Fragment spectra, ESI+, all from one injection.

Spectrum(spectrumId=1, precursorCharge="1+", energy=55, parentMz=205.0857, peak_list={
    150.0264: 7.0,
    149.0232: (100.0, "C8H5O3+ (C4H8 lost)"),
    121.0394: 5.8,
    121.0285: (30.8, "C7H5O2+ (C5H8O lost)"),
    111.0442: (4.3, "C6H7O2+ (C6H6O lost)"),
    93.0339: (5.4, "C6H5O+"),
    65.0393: (15.6, "C5H5+"),
    57.0707: (7.7, "C4H9+")
})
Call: Likely Monobutyl phthalate, CCCCOC(=O)c1ccccc1C(=O)O or a close isomer (C12H14O4, [M+H-H2O]+). Estimated probability 0.87. Observed at 11.2 min.
Ranked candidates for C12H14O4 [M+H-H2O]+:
  Monobutyl phthalate, CCCCOC(=O)c1ccccc1C(=O)O, p=45%
  not listed, p=55%

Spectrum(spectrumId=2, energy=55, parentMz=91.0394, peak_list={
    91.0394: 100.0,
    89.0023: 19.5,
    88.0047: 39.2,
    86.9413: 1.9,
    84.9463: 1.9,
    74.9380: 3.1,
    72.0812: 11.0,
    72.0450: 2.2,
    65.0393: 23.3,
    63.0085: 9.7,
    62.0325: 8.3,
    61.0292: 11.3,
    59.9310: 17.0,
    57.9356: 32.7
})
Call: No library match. No formula scored well. Precursor loses C2H4 to 63.0085, CH2O to 61.0292. Observed at 11.6 min.

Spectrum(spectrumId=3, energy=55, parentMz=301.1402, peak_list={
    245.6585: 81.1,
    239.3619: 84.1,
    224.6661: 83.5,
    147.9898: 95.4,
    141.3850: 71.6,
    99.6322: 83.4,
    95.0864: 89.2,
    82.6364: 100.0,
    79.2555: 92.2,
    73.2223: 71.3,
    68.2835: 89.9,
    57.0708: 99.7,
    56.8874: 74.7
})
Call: Best ion formula, uncertain: C16H22NaO4+. This scan alone may not settle the call. Much of the strong signal is not assigned to this ion. Observed at 12.0 min.

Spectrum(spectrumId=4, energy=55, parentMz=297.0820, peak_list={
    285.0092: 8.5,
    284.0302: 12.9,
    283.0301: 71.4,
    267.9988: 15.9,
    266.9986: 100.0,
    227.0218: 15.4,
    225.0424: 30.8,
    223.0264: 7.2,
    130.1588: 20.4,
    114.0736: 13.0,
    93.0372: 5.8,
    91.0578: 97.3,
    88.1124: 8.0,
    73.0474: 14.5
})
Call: Likely siloxane background ion. Estimated probability 0.95. Observed at 12.4 min.

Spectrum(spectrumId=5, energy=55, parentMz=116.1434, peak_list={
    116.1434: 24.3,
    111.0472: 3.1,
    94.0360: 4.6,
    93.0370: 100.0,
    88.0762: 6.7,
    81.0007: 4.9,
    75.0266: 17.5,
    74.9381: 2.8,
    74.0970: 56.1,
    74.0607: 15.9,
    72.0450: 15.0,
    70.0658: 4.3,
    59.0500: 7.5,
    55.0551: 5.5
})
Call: Ion C7H18N+, likely [M+H]+ of C7H17N; structure open. Much of the strong signal is not assigned to this ion. The spectrum may be mixed. Observed at 12.4 min.

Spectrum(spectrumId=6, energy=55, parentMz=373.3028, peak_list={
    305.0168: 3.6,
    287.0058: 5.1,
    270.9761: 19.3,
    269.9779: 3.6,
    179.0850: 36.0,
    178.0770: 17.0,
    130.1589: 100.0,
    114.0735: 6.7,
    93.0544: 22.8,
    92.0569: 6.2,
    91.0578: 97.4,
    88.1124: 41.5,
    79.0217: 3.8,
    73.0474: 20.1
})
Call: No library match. No formula scored well. Fragments with one fitting formula: 130.1589 C8H20N+, 93.0544 C3H9O3+, 88.1124 C5H14N+. Observed at 12.5 min.

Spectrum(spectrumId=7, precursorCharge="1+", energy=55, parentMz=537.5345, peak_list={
    283.2820: 10.7,
    282.2785: (100.0, "C18H36NO+"),
    281.2945: (13.8, "C18H37N2+"),
    71.0862: (4.1, "C5H11+"),
    57.0707: (8.1, "C4H9+")
})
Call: [M+H]+ of C34H68N2O2; a weak lead is N-[2-(hexadecanoylamino)ethyl]hexadecanamide, CCCCCCCCCCCCCCCC(=O)NCCNC(=O)CCCCCCCCCCCCCCC or something close to it. Estimated probability 0.51. Observed at 12.5 min.
Ranked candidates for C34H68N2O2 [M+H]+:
  N-[2-(hexadecanoylamino)ethyl]hexadecanamide, CCCCCCCCCCCCCCCC(=O)NCCNC(=O)CCCCCCCCCCCCCCC, p=51%
  not listed, p=49%

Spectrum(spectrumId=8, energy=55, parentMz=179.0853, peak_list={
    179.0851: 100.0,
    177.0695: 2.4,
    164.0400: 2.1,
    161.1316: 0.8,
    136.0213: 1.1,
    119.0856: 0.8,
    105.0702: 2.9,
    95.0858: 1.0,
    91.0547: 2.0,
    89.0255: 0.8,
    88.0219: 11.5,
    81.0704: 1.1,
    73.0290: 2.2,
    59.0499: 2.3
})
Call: Best ion formula, uncertain: C14H11+. Observed at 12.7 min.

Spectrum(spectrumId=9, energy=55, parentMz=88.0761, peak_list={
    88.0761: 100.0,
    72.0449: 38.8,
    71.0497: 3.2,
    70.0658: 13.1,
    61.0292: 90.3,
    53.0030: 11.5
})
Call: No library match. No formula scored well. Fragments with one fitting formula: 72.0449 C3H6NO+. The spectrum may be mixed. Observed at 12.8 min.

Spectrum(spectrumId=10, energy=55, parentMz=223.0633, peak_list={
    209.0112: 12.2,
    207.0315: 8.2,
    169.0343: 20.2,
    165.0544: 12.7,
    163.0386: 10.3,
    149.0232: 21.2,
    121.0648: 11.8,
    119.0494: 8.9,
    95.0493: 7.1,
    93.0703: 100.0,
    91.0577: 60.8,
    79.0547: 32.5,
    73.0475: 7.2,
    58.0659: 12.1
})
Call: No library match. No formula scored well. Fragments with one fitting formula: 121.0648 C8H9O+, 95.0493 C6H7O+, 93.0703 C7H9+, 79.0547 C6H7+. Observed at 13.0 min.

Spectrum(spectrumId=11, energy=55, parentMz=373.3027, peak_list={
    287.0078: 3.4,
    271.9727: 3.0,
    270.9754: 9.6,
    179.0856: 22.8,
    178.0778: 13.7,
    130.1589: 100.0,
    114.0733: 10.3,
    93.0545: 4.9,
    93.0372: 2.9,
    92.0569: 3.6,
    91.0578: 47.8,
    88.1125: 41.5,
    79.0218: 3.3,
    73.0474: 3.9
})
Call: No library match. No formula scored well. Fragments with one fitting formula: 130.1589 C8H20N+, 88.1125 C5H14N+. Observed at 13.0 min.

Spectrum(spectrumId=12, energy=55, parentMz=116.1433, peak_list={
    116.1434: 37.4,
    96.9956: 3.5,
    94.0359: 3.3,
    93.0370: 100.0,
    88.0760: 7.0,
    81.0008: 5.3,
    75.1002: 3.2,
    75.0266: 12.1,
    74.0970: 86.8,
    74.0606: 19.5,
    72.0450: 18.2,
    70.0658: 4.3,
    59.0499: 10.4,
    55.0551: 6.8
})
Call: Ion C7H18N+, likely [M+H]+ of C7H17N; structure open. The spectrum may be mixed. Observed at 13.2 min.

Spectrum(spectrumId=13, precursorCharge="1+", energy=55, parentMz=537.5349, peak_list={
    283.2822: 11.9,
    282.2786: (100.0, "C18H36NO+"),
    281.2946: (14.3, "C18H37N2+"),
    85.1017: 2.1,
    71.0861: 3.6,
    57.0707: (8.6, "C4H9+")
})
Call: [M+H]+ of C34H68N2O2; a weak lead is N-[2-(hexadecanoylamino)ethyl]hexadecanamide, CCCCCCCCCCCCCCCC(=O)NCCNC(=O)CCCCCCCCCCCCCCC or something close to it. Estimated probability 0.51. Observed at 13.5 min.
Ranked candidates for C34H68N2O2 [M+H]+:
  N-[2-(hexadecanoylamino)ethyl]hexadecanamide, CCCCCCCCCCCCCCCC(=O)NCCNC(=O)CCCCCCCCCCCCCCC, p=51%
  not listed, p=49%

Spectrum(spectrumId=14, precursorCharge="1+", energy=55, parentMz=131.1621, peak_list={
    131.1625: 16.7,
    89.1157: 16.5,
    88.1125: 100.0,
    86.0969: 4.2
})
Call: Ion formula C8H20N+; adduct and structure open. What was isolated is the M+1 isotope of that ion. Estimated probability 0.98. Observed at 13.6 min.

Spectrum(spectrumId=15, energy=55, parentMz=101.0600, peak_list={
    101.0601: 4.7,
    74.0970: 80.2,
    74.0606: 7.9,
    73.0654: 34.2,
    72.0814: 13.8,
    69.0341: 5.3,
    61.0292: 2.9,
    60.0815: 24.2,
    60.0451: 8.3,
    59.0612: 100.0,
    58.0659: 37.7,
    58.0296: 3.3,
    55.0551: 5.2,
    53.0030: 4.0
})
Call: Best ion formula, uncertain: C5H9O2+. Much of the strong signal is not assigned to this ion. The spectrum may be mixed. Observed at 13.6 min.

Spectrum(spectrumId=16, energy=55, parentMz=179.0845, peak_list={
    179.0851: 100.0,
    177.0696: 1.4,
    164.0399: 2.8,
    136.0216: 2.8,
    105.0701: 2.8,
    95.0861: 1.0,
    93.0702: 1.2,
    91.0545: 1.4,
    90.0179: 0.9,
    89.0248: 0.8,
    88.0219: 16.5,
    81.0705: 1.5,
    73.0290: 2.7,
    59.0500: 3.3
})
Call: Best ion formula, uncertain: C14H11+. Observed at 13.6 min.

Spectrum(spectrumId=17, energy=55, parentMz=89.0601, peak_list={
    74.9741: 2.5,
    72.9375: 3.4,
    72.0450: 51.9,
    70.0658: 2.8,
    61.0292: (100.0, "C2H5O2+ (C2H4 lost)"),
    53.0030: 2.3
})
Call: Ion C4H9O2+, likely [M+H]+ of C4H8O2; structure open. Estimated probability 0.81. Observed at 13.6 min.
Ranked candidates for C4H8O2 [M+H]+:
  Ethyl acetate, CCOC(C)=O, p=36%
  4-Hydroxy-2-butanone, CC(=O)CCO, p=6%
  Acetoin, CC(=O)C(C)O, p=4%
  not listed, p=54%

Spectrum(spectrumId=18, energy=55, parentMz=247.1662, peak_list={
    227.0216: 2.1,
    225.0423: 4.5,
    148.0866: (6.8, "C8H10N3+ (C4H9N3 lost)"),
    125.0906: 4.1,
    124.0869: (100.0, "C6H10N3+"),
    107.0606: (6.4, "C6H7N2+"),
    83.0608: (7.3, "C4H7N2+")
})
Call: Best ion formula, uncertain: C12H19N6+. Estimated probability 0.74. Observed at 14.0 min.

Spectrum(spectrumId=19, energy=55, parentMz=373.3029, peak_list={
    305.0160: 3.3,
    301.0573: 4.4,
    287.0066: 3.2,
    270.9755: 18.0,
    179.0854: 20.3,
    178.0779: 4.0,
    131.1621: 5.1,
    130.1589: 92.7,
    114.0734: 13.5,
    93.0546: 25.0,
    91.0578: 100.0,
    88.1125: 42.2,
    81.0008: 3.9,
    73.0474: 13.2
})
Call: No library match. No formula scored well. Fragments with one fitting formula: 130.1589 C8H20N+, 93.0546 C3H9O3+, 88.1125 C5H14N+. Observed at 14.0 min.

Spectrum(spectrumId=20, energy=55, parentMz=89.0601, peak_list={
    87.0049: 2.8,
    72.0816: 3.3,
    72.0450: 43.9,
    71.0495: 3.1,
    70.0658: 3.9,
    61.0292: (100.0, "C2H5O2+ (C2H4 lost)"),
    53.0030: 3.5
})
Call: Ion C4H9O2+, likely [M+H]+ of C4H8O2; structure open. Estimated probability 0.81. Observed at 14.3 min.
Ranked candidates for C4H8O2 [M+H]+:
  Ethyl acetate, CCOC(C)=O, p=36%
  4-Hydroxy-2-butanone, CC(=O)CCO, p=6%
  Acetoin, CC(=O)C(C)O, p=4%
  not listed, p=54%

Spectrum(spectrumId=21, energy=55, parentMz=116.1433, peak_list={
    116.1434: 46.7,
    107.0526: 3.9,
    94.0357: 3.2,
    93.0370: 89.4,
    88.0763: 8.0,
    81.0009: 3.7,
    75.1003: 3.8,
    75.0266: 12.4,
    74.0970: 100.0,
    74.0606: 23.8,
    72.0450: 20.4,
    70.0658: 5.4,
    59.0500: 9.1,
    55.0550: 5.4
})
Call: Ion C7H18N+, likely [M+H]+ of C7H17N; structure open. Observed at 14.4 min.

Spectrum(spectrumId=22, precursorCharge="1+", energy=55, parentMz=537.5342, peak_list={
    283.2821: 11.8,
    282.2787: (100.0, "C18H36NO+"),
    281.2947: (14.1, "C18H37N2+"),
    71.0862: 3.8,
    57.0707: (8.4, "C4H9+")
})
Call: [M+H]+ of C34H68N2O2; a weak lead is N-[2-(hexadecanoylamino)ethyl]hexadecanamide, CCCCCCCCCCCCCCCC(=O)NCCNC(=O)CCCCCCCCCCCCCCC or something close to it. Estimated probability 0.51. Observed at 14.8 min.
Ranked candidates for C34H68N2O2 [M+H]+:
  N-[2-(hexadecanoylamino)ethyl]hexadecanamide, CCCCCCCCCCCCCCCC(=O)NCCNC(=O)CCCCCCCCCCCCCCC, p=51%
  not listed, p=49%

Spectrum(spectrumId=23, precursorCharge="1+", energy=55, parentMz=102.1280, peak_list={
    102.1280: (100.0, "C6H16N+ (precursor)"),
    75.1004: 0.5,
    74.0970: (21.8, "C4H12N+ (C2H4 lost)"),
    74.0607: 1.8,
    73.0654: 1.1,
    72.0815: (3.5, "C4H10N+ (C2H6 lost)"),
    60.0816: (6.0, "C3H10N+ (C3H6 lost)"),
    60.0453: 0.8,
    59.0611: 5.9,
    58.0659: (9.7, "C3H8N+ (C3H8 lost)")
})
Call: [M+H]+ of C6H15N, probably Triethylamine, CCN(CC)CC. Likely class: Organonitrogen compounds. Estimated probability 0.80. Observed at 15.0 min.
Ranked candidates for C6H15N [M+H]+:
  Triethylamine, CCN(CC)CC, p=80%
  not listed, p=20%

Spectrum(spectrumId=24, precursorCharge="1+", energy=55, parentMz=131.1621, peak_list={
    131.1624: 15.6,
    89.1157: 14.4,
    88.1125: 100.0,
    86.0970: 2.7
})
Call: Ion formula C8H20N+; adduct and structure open. What was isolated is the M+1 isotope of that ion. Estimated probability 0.98. Observed at 15.1 min.

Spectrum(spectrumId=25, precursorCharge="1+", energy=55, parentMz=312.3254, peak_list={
    312.3254: (100.0, "C20H42NO+ (precursor)"),
    144.1378: (2.2, "C8H18NO+"),
    130.1220: (8.0, "C7H16NO+"),
    116.1070: (18.6, "C6H14NO+"),
    102.0916: (16.0, "C5H12NO+"),
    100.0759: (2.3, "C5H10NO+"),
    95.0857: (3.2, "C7H11+"),
    85.1016: (5.4, "C6H13+"),
    72.0450: (27.3, "C3H6NO+"),
    71.0862: (12.3, "C5H11+"),
    69.0706: (3.6, "C5H9+"),
    57.0707: (41.1, "C4H9+"),
    55.0550: (3.3, "C4H7+"),
    53.0030: 2.3
})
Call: Likely N,N-dimethyloctadecanamide, CCCCCCCCCCCCCCCCCC(=O)N(C)C or a close isomer (C20H41NO, [M+H]+). Estimated probability 0.71. Observed at 15.1 min.
Ranked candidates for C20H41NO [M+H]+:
  N,N-dimethyloctadecanamide, CCCCCCCCCCCCCCCCCC(=O)N(C)C, p=71%
  not listed, p=29%

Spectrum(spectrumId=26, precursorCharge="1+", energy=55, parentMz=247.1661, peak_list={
    225.0423: 2.0,
    165.1133: 2.4,
    148.0866: (8.7, "C8H10N3+ (C4H9N3 lost)"),
    125.0906: 5.3,
    124.0869: (100.0, "C6H10N3+"),
    107.0608: (5.2, "C6H7N2+"),
    83.0607: (6.3, "C4H7N2+"),
    66.0346: 2.4
})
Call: Best ion formula, uncertain: C12H19N6+. Estimated probability 0.74. Observed at 15.4 min.

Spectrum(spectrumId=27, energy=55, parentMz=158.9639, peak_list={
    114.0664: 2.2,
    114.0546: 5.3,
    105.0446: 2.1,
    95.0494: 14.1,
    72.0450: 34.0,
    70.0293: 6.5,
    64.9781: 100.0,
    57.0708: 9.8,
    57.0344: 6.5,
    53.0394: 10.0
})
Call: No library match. No formula scored well. Observed at 16.2 min.

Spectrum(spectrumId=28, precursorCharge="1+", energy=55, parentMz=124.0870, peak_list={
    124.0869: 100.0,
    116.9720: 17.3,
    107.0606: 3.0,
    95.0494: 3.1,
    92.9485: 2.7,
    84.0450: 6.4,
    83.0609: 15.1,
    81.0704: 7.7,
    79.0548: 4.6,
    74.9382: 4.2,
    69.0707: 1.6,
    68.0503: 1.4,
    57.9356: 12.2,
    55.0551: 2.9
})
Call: Ion formula C6H10N3+; adduct and structure open. This scan alone may not settle the call. Observed at 16.3 min.

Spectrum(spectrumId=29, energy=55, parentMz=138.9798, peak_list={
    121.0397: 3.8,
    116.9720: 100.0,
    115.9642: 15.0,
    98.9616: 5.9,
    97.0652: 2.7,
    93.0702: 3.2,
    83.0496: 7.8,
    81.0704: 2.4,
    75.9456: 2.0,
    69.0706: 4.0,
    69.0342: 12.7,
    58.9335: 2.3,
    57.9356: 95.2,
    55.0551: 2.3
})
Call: Likely inorganic or metal-containing ion. Estimated probability 0.80. Observed at 16.5 min.

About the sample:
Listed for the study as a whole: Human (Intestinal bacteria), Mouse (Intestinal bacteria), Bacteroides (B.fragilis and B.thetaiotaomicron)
Acquired on: Thermo Q-Exactive HF
Sample: treatment: 13C-labelled inulin tracer; time: 24 h; material: culture medium supernatant; method: Fmoc-derivatization-LC-HRMS
Title: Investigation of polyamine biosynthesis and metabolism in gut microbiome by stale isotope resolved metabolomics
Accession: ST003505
